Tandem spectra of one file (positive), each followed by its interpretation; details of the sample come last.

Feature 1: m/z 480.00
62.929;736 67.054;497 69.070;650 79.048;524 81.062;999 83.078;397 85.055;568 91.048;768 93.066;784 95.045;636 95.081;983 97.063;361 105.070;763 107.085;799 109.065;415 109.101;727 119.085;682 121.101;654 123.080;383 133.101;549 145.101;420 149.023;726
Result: Fragments with one fitting formula: 145.101 C11H13+, 133.101 C10H13+, 123.080 C8H11O+, 121.101 C9H13+, 119.085 C9H11+, 109.101 C8H13+, 109.065 C7H9O+, 107.085 C8H11+, 105.070 C8H9+, 69.070 C5H9+, 67.054 C5H7+. tR 717 s.

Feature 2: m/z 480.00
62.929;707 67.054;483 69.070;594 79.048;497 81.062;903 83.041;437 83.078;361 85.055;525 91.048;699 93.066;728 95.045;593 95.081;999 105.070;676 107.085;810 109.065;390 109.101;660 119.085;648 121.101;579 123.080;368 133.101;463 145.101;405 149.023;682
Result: Fragments with one fitting formula: 145.101 C11H13+, 133.101 C10H13+, 123.080 C8H11O+, 121.101 C9H13+, 119.085 C9H11+, 109.101 C8H13+, 109.065 C7H9O+, 107.085 C8H11+, 105.070 C8H9+, 69.070 C5H9+, 67.054 C5H7+. tR 716 s.

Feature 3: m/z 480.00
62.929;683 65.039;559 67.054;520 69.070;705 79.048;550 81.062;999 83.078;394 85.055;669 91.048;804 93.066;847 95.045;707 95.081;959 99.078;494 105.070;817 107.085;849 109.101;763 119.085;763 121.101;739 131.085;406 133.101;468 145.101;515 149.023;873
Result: Fragments with one fitting formula: 145.101 C11H13+, 133.101 C10H13+, 131.085 C10H11+, 121.101 C9H13+, 119.085 C9H11+, 109.101 C8H13+, 107.085 C8H11+, 105.070 C8H9+, 69.070 C5H9+, 67.054 C5H7+, 65.039 C5H5+. tR 717 s.

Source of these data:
Species named by the depositors: Water
Preparation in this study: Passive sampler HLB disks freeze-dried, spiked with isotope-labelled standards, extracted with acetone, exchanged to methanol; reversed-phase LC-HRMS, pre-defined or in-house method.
Material: river water passive sampler extract
Method: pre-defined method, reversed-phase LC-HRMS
